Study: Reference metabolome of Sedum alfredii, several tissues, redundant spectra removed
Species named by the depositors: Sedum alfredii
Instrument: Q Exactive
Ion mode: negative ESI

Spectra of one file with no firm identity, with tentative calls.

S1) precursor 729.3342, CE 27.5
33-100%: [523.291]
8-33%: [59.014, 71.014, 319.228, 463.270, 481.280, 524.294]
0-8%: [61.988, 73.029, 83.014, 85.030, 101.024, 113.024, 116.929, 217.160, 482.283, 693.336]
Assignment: Ion C35H53O16-, likely [M-H]- of C35H54O16; structure open.

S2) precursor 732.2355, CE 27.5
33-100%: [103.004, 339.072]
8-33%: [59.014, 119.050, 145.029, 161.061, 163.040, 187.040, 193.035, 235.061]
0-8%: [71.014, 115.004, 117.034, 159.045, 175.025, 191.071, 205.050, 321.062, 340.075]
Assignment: Small ions: 119.050 C8H7O-, 103.004 C3H3O4-, 59.014 C2H3O2-. No confident formula. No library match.

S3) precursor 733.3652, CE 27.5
33-100%: [59.014 [C2H3O2-], 71.014 [C3H3O2-], 89.024 [C3H5O3-], 629.354, 647.365, 689.374]
8-33%: [85.030 [C4H5O2-], 94.030, 101.024 [C4H5O3-], 113.025 [C5H5O3-], 119.035 [C4H7O4-], 500.213, 630.359, 648.367, 690.379]
0-8%: [57.034, 58.006, 72.993, 73.030 [C3H5O2-], 83.014 [C4H3O2-], 95.014 [C5H3O2-], 139.113, 143.035, 161.045 [C6H9O5-], 179.056 [C6H11O6-], 183.103 [C10H15O3-], 243.123, 482.202]
Assignment: Ion C35H57O16-, likely [M-H]- of C35H58O16; structure open. (p = 0.83)

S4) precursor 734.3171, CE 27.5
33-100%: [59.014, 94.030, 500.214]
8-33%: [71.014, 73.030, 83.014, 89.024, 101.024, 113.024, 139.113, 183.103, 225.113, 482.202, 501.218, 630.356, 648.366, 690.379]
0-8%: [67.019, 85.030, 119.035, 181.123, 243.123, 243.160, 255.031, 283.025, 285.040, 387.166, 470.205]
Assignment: Small ions: 113.024 C5H5O3-, 101.024 C4H5O3-, 94.030 C5H4NO-, 89.024 C3H5O3-, 83.014 C4H3O2-, 73.030 C3H5O2-, 71.014 C3H3O2-, 59.014 C2H3O2-. No confident formula. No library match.

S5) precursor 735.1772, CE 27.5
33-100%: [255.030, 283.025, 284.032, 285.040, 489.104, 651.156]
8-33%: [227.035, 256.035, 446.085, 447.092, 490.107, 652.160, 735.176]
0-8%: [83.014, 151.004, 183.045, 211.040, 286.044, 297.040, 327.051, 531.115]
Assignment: Ion C33H35O19-, likely [M-H]- of C33H36O19; structure open.

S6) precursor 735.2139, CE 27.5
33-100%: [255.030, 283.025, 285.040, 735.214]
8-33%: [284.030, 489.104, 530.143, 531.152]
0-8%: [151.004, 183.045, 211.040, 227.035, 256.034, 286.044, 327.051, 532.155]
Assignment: Ion C34H39O18-, likely [M-H]- of C34H40O18; structure open.

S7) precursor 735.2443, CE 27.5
33-100%: [61.988, 135.045 [C8H7O2-], 735.244 [precursor]]
8-33%: [125.024 [C6H5O3-], 134.037 [C8H6O2-•], 151.004, 161.024 [C9H5O3-], 283.061 [C16H11O5-], 418.106, 585.175]
0-8%: [65.003 [C4HO-], 83.014, 93.034 [C6H5O-], 149.061 [C9H9O2-], 159.045, 163.004, 171.045, 181.050 [C9H9O4-], 197.060, 207.030 [C10H7O5-], 211.133, 257.045 [C14H9O5-], 301.072 [C16H13O6-], 435.107, 436.116, 586.178, 641.204 [C36H33O11- loss of C6H6O], 717.235]
Assignment: Ion formula probably C42H39O12-. (p = 0.59)

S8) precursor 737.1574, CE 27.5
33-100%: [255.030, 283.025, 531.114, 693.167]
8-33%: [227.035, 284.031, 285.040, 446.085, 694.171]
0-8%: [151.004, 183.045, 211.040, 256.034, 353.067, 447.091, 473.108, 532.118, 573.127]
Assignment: Ion C32H33O20-, likely [M-H]- of C32H34O20; structure open.
